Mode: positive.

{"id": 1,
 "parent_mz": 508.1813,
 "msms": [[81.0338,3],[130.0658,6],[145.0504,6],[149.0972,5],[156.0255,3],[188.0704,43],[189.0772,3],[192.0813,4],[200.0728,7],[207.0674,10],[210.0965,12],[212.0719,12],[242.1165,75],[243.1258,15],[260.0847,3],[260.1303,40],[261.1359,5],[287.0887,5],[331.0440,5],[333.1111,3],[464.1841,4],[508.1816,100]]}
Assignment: Ion C24H30NO11+, likely [M+H]+ of C24H29NO11; structure open. Elutes at 153 s.

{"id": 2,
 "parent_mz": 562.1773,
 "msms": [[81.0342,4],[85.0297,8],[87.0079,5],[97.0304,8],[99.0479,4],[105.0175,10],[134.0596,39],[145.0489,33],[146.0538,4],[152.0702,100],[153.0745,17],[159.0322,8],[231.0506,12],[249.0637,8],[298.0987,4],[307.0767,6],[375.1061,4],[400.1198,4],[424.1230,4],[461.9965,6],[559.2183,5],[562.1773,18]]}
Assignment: Ion C23H32NO15+, likely [M+H]+ of C23H31NO15; structure open. Elutes at 154 s.
Peak assignments: 81.0342: C5H5O+; 87.0079: C3H3O3+; 105.0175: C3H5O4+; 134.0596: C8H8NO+; 145.0489: C6H9O4+; 152.0702: C8H10NO2+; 231.0506: C9H11O7+; 562.1773: C23H32NO15+ (precursor)

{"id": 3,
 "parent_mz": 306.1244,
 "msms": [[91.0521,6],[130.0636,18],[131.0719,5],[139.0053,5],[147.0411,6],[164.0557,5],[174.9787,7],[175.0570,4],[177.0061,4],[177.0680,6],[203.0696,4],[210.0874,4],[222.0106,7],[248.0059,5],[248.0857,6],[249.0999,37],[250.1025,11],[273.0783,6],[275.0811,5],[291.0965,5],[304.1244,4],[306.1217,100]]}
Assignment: Losses from the precursor: CH5N to 275.0811. Elutes at 158 s.

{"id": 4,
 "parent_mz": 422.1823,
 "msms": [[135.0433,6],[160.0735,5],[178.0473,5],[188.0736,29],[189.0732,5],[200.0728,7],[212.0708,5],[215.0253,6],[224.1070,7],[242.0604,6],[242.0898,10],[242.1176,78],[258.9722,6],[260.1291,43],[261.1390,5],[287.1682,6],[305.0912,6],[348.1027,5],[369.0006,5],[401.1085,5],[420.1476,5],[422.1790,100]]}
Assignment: Ion C21H28NO8+, likely [M+H]+ of C21H27NO8; structure open. Class: Quinolines and derivatives. A better scan would help confirm this. Elutes at 155 s.
Peak assignments: 135.0433: C8H7O2+; 212.0708: C13H10NO2+; 224.1070: C15H14NO+ loss of C6H14O7; 242.1176: C15H16NO2+ loss of C6H12O6; 260.1291: C15H18NO3+ loss of C6H10O5; 422.1790: C21H28NO8+ (precursor)

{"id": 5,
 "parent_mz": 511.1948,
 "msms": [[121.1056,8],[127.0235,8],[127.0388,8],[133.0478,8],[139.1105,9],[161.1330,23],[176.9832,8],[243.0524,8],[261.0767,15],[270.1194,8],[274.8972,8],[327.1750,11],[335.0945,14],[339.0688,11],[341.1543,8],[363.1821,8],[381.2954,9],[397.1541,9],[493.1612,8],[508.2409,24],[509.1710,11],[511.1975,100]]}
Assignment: Best ion formula, uncertain: C26H32NaO9+. A better scan would help confirm this. Elutes at 160 s.

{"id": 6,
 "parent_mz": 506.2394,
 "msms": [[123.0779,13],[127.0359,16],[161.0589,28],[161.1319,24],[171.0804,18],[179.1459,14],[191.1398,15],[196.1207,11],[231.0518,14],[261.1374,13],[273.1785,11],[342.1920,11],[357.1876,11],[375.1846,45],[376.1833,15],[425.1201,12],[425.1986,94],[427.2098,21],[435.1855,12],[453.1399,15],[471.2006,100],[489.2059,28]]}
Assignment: Best ion formula, uncertain: C26H36NO9+. Elutes at 159 s.

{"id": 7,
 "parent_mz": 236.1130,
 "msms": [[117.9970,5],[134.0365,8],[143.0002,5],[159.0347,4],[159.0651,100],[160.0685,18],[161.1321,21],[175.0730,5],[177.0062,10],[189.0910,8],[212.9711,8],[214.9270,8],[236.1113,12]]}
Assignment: [M+NH4]+ of C9H14O6; best candidate, uncertain: triacetin, CC(=O)OCC(COC(C)=O)OC(C)=O. Elutes at 152 s.
Ranked candidates for C9H14O6 [M+NH4]+: 0.51 triacetin, CC(=O)OCC(COC(C)=O)OC(C)=O; 0.06 1,1-diacetyloxypropan-2-yl acetate, CC(=O)OC(C)C(OC(C)=O)OC(C)=O; 0.03 [2-acetyloxy-2-(2-oxopropoxy)ethyl] acetate, CC(=O)COC(COC(C)=O)OC(C)=O; 0.40 other
Peak assignments: 159.0651: C7H11O4+ loss of C2H7NO2; 236.1113: C9H18NO6+ (precursor)

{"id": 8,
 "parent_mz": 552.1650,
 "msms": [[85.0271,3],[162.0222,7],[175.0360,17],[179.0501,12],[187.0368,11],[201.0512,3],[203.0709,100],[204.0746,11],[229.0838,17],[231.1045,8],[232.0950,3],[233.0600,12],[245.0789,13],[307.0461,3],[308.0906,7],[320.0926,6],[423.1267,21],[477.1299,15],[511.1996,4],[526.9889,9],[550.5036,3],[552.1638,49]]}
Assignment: Ion C24H30N3O10S+, likely [M+H]+ of C24H29N3O10S; structure open. Class: Carboxylic acids and derivatives. Elutes at 158 s.
Ranked candidates for C24H29N3O10S [M+H]+: 0.16 CC1(C)Oc2ccc3ccc(=O)oc3c2C(SCC(NC(=O)CCC(N)C(=O)O)C(=O)NCC(=O)O)C1O (in silico); 0.84 other
Peak assignments: 162.0222: C5H8NO3S+; 175.0360: C5H7N2O5+; 179.0501: C13H7O+; 203.0709: C12H11O3+; 245.0789: C12H11N3O3+•; 308.0906: C10H18N3O6S+; 552.1638: C24H30N3O10S+ (precursor)

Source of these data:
Organism or sample type: Citrus sinensis
Acquired on: maXis 4G
Preparation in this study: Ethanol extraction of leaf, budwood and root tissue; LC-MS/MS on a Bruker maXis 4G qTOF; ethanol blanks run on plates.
Sample metadata: setting: orchard grove; material: Roots; genotype: rootstock 897 (Cleo x Flying Dragon Trifoliate); health: Sick; disease rating: 4; extract: ethanol; strain: Ruby Red scion
Title: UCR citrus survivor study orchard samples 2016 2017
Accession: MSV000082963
